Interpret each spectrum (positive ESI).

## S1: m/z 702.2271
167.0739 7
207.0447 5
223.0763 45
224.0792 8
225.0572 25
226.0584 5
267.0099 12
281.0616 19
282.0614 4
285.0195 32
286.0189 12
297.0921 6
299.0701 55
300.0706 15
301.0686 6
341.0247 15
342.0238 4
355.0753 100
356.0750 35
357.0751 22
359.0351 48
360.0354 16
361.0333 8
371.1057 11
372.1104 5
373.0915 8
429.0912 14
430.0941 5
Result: Reads as siloxane background ion. A better scan would help confirm this. (p = 0.92). Retention 10.8 min.

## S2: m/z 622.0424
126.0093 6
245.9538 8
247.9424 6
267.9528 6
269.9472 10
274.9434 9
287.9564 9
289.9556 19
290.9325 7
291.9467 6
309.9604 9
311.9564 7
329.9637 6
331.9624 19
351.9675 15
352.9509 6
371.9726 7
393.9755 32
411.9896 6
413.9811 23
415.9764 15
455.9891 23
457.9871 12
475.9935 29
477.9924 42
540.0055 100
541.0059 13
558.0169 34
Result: Reads as inorganic or metal-containing ion. (p = 0.80). Retention 13.3 min.

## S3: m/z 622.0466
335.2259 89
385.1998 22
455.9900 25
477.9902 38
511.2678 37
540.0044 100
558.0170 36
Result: Reads as inorganic or metal-containing ion. A better scan would help confirm this. (p = 0.78). Retention 11.3 min.

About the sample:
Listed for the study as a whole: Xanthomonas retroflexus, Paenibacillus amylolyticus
Acquired on: microTOF LC
Sample: medium: 50% tryptic soy agar; time: 24 h; extract: pooled methanol, butanol and ethyl acetate
Study: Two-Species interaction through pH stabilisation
